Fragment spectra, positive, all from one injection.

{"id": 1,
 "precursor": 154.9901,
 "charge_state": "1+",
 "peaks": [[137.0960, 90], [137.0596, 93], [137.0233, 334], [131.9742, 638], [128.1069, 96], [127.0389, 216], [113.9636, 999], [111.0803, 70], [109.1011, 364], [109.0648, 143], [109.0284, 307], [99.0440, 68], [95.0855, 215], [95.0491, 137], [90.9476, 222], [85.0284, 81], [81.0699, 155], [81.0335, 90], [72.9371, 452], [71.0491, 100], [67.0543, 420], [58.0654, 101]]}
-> Probably not a sample metabolite as such: iron adduct ion, FeC4H7N2O+. (p = 0.95). RT = 2.0 min

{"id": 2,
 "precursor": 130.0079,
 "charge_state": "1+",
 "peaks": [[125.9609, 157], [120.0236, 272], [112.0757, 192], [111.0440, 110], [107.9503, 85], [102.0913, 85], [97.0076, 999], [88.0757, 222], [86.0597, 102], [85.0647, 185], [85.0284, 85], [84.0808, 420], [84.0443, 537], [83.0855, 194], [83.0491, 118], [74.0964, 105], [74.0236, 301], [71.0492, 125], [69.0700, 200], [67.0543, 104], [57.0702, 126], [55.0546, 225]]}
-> By mass alone: 85.0284 C4H5O2+. Formula: undetermined. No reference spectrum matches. RT = 2.0 min

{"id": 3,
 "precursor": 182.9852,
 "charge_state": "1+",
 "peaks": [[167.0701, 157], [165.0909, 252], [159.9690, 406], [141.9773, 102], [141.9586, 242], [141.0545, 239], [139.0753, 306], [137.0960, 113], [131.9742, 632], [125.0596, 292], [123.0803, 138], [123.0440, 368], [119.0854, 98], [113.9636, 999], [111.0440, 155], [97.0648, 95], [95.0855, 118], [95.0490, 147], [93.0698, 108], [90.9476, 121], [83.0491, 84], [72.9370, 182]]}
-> Probably not a sample metabolite as such: iron adduct ion, FeC5H7N2O2+. (p = 0.88). RT = 2.0 min

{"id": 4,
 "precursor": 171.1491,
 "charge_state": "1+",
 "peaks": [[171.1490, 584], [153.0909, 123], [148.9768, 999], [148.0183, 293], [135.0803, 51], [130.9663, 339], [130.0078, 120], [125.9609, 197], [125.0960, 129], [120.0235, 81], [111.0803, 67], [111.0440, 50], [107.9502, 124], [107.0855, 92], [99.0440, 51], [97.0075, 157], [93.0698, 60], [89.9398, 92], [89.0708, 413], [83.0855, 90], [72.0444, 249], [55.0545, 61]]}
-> Composition C9H19N2O+; not identified further. This scan alone may not settle the call. Some main peaks are unassigned, so the spectrum may be mixed. RT = 2.1 min

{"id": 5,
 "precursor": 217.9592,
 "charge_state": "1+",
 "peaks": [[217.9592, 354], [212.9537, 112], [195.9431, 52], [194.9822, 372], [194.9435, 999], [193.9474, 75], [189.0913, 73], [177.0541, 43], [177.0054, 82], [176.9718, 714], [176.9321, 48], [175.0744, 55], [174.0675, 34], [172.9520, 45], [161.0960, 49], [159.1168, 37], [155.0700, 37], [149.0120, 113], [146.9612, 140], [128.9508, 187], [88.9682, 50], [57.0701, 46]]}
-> Likely inorganic or metal-containing ion. (p = 0.80). RT = 2.1 min

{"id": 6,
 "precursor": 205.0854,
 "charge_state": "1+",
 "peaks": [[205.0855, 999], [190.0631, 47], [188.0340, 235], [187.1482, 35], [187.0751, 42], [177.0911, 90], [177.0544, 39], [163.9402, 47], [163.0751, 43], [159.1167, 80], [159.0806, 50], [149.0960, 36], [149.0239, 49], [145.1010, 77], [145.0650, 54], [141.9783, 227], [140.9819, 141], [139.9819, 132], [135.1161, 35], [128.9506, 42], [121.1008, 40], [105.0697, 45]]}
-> Composition C12H13O3+; not identified further. This scan alone may not settle the call. RT = 2.1 min

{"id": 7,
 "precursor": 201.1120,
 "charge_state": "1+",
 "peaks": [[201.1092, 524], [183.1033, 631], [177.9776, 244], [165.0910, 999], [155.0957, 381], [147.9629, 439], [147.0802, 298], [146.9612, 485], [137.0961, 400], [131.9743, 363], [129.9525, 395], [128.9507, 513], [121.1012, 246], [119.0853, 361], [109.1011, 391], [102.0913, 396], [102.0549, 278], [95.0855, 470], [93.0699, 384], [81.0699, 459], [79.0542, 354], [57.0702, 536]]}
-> Likely formula C10H16O4 ([M+H]+, ion C10H17O4+). RT = 2.1 min

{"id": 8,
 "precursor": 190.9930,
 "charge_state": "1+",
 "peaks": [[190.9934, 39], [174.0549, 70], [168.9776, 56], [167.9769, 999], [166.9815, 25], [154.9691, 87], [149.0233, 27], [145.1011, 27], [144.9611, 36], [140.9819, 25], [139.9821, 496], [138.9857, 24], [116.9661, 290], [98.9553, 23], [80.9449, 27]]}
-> Likely inorganic or metal-containing ion. (p = 0.80). RT = 2.1 min

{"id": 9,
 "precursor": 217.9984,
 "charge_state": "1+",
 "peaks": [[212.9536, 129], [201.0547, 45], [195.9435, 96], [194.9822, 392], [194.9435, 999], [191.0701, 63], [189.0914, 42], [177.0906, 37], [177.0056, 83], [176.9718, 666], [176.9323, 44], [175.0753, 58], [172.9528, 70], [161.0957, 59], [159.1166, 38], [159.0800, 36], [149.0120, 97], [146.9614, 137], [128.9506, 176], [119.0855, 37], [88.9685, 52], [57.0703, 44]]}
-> Probably not a sample metabolite as such: iron adduct ion, FeC5H10N2O4+. (p = 0.85). RT = 2.1 min

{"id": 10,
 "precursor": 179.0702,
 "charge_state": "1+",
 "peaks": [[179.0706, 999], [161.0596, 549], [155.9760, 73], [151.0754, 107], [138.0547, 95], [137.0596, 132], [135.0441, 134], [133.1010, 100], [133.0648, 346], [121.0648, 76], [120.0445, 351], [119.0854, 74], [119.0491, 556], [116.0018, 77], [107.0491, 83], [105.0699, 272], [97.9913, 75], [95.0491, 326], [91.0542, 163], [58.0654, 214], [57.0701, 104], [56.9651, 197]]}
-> Likely formula C10H10O3 ([M+H]+, ion C10H11O3+). (p = 0.89). RT = 2.1 min.
Peaks:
91.0542 C7H7+ loss of C3H4O3
95.0491 C6H7O+ loss of C4H4O2
105.0699 C8H9+ loss of C2H2O3
107.0491 C7H7O+ loss of C3H4O2
119.0491 C8H7O+ loss of C2H4O2
121.0648 C8H9O+ loss of C2H2O2
133.0648 C9H9O+ loss of CH2O2
135.0441 C8H7O2+ loss of C2H4O
137.0596 C8H9O2+ loss of C2H2O
151.0754 C9H11O2+ loss of CO
161.0596 C10H9O2+ loss of H2O
179.0706 C10H11O3+ precursor

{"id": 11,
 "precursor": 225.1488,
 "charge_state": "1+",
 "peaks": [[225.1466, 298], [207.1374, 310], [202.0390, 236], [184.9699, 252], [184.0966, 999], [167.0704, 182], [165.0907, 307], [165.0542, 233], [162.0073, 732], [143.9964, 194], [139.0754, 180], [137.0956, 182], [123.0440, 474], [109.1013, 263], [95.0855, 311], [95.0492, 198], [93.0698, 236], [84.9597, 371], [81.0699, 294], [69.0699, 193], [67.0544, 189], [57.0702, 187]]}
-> Ion formula probably C13H21O3+. (p = 0.59). RT = 2.1 min.
Peaks:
57.0702 C4H9+ loss of C9H12O3
67.0544 C5H7+ loss of C8H14O3
69.0699 C5H9+ loss of C8H12O3
81.0699 C6H9+ loss of C7H12O3
93.0698 C7H9+ loss of C6H12O3
95.0492 C6H7O+ loss of C7H14O2
95.0855 C7H11+ loss of C6H10O3
109.1013 C8H13+ loss of C5H8O3
123.0440 C7H7O2+ loss of C6H14O
137.0956 C9H13O+ loss of C4H8O2
139.0754 C8H11O2+ loss of C5H10O
165.0907 C10H13O2+ loss of C3H8O
167.0704 C9H11O3+ loss of C4H10
207.1374 C13H19O2+ loss of H2O
225.1466 C13H21O3+ precursor

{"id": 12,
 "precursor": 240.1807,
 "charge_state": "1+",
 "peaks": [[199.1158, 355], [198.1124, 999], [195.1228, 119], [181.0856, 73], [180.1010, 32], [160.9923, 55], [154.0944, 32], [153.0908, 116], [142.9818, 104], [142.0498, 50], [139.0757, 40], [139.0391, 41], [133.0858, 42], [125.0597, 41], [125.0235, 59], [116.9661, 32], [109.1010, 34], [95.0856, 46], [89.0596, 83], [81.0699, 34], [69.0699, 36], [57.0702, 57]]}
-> Ion formula probably C10H26NO5+. This scan alone may not settle the call. Some main peaks are unassigned, so the spectrum may be mixed. RT = 2.2 min

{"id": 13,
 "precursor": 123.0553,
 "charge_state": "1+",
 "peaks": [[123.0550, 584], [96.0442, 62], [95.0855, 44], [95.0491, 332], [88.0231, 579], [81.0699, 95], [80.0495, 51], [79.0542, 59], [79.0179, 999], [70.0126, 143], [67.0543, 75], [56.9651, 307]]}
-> [M+H]+ of C6H6N2O, probably Nicotinamide, NC(=O)c1cccnc1. RT = 2.2 min

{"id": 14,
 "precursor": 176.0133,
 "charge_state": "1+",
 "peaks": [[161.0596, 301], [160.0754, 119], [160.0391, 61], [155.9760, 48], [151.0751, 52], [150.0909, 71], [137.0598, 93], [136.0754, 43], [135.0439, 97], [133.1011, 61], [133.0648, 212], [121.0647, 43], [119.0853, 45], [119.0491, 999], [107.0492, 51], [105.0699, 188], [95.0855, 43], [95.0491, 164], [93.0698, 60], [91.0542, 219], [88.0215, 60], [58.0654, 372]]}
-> Formula: undetermined. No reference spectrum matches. RT = 2.2 min

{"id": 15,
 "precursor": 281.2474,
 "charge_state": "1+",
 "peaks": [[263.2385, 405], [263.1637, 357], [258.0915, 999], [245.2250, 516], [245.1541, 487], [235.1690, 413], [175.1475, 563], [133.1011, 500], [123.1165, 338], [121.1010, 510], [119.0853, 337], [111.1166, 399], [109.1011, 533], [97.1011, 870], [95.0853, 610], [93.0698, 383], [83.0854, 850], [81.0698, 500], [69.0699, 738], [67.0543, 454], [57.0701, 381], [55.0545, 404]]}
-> Composition C18H33O2+; not identified further. (p = 1.00). RT = 2.3 min.
Peaks:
55.0545 C4H7+
57.0701 C4H9+
67.0543 C5H7+
69.0699 C5H9+
81.0698 C6H9+
83.0854 C6H11+ loss of C12H22O2
93.0698 C7H9+ loss of C11H24O2
95.0853 C7H11+ loss of C11H22O2
97.1011 C7H13+ loss of C11H20O2
109.1011 C8H13+ loss of C10H20O2
111.1166 C8H15+ loss of C10H18O2
119.0853 C9H11+ loss of C9H22O2
121.1010 C9H13+ loss of C9H20O2
123.1165 C9H15+ loss of C9H18O2
133.1011 C10H13+ loss of C8H20O2

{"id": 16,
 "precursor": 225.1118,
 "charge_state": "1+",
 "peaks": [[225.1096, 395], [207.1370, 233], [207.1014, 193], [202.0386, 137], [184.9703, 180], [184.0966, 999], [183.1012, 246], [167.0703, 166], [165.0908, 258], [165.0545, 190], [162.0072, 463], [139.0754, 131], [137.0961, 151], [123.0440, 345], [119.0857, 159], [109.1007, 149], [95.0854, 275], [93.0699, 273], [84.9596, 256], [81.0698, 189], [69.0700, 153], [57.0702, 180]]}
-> Likely formula C12H16O4 ([M+H]+, ion C12H17O4+). (p = 0.92). RT = 2.3 min.
Peaks:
57.0702 C4H9+ loss of C8H8O4
69.0700 C5H9+ loss of C7H8O4
81.0698 C6H9+ loss of C6H8O4
93.0699 C7H9+ loss of C5H8O4
95.0854 C7H11+ loss of C5H6O4
109.1007 C8H13+ loss of C4H4O4
119.0857 C9H11+ loss of C3H6O4
123.0440 C7H7O2+ loss of C5H10O2
137.0961 C9H13O+ loss of C3H4O3
139.0754 C8H11O2+ loss of C4H6O2
165.0545 C9H9O3+ loss of C3H8O
165.0908 C10H13O2+ loss of C2H4O2
167.0703 C9H11O3+ loss of C3H6O
183.1012 C10H15O3+ loss of C2H2O
207.1014 C12H15O3+ loss of H2O
225.1096 C12H17O4+ precursor

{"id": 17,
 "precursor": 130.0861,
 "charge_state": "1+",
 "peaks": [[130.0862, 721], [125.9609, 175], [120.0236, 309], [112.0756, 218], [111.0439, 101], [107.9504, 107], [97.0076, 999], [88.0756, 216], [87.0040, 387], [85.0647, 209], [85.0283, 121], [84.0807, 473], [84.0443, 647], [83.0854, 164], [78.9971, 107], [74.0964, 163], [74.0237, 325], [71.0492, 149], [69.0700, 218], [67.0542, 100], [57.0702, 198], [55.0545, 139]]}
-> Composition C6H12NO2+; not identified further. (p = 0.98). RT = 2.3 min.
Peaks:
55.0545 C4H7+ loss of C2H5NO2
57.0702 C4H9+ loss of C2H3NO2
67.0542 C5H7+ loss of CH5NO2
69.0700 C5H9+ loss of CH3NO2
71.0492 C4H7O+ loss of C2H5NO
74.0237 C2H4NO2+ loss of C4H8
74.0964 C4H12N+ loss of C2O2
84.0443 C4H6NO+ loss of C2H6O
84.0807 C5H10N+ loss of CH2O2
85.0283 C4H5O2+ loss of C2H7N
85.0647 C5H9O+ loss of CH3NO
88.0756 C4H10NO+ loss of C2H2O
112.0756 C6H10NO+ loss of H2O
130.0862 C6H12NO2+ precursor

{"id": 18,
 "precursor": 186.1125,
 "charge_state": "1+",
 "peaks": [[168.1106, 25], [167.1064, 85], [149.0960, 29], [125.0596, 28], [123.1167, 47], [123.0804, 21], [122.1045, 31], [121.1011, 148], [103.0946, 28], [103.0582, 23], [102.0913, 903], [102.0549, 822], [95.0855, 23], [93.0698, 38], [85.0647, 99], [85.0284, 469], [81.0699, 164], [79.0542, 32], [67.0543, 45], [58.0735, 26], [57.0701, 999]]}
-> Likely formula C9H15NO3 ([M+H]+, ion C9H16NO3+). (p = 0.83). RT = 2.3 min.
Ranked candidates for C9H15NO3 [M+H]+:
CC(=O)CC(=O)NC(=O)CC(C)C (in silico): 7%
2-methyl-N-(3-oxobutanoyl)butanamide, CCC(C)C(=O)NC(=O)CC(C)=O: 6%
N-(3-oxobutanoyl)pentanamide, CCCCC(=O)NC(=O)CC(C)=O: 4%
something else: 83%
Peaks:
57.0701 C4H9+ loss of C5H7NO3
67.0543 C5H7+ loss of C4H9NO3
81.0699 C6H9+ loss of C3H7NO3
85.0284 C4H5O2+ loss of C5H11NO
85.0647 C5H9O+ loss of C4H7NO2
102.0549 C4H8NO2+ loss of C5H8O
102.0913 C5H12NO+ loss of C4H4O2

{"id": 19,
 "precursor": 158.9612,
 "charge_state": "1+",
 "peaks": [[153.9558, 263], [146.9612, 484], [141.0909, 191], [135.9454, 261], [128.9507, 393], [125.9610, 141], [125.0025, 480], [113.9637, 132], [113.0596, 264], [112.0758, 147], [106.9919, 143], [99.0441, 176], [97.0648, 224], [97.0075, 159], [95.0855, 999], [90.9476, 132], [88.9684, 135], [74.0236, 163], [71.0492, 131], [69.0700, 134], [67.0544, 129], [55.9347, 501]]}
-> Probably not a sample metabolite as such: iron adduct ion, FeC3H5NO3+. (p = 0.97). RT = 2.3 min

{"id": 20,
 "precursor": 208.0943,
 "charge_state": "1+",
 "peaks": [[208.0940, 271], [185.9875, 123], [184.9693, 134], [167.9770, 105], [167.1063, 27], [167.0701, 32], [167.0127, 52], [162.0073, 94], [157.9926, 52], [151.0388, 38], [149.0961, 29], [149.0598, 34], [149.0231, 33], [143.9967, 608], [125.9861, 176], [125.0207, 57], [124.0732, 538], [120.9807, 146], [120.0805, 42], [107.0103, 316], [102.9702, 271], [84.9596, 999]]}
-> Ion formula probably C9H15NNaO3+. This ion alone may not settle the call. Some main peaks are unassigned, so the spectrum may be mixed. RT = 2.4 min

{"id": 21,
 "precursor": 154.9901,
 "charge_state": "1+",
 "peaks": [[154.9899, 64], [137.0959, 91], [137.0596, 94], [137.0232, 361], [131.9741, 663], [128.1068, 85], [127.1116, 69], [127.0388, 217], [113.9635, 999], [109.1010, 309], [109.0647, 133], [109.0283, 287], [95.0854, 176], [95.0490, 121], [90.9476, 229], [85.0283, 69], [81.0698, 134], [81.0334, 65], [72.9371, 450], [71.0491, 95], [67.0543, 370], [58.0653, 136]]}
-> Probably not a sample metabolite as such: iron adduct ion, FeC4H7N2O+. (p = 0.95). RT = 2.4 min

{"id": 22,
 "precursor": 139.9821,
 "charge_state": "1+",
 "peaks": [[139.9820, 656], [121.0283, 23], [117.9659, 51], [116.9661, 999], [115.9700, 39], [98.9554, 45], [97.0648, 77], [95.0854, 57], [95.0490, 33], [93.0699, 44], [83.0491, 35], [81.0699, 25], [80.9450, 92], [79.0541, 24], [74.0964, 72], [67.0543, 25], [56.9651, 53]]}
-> Formula: undetermined. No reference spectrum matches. RT = 2.4 min

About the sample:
Instrument: Q Exactive
Run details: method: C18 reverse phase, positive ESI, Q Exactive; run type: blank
Title: Chemical and Genetic Fungal Diversity
Repository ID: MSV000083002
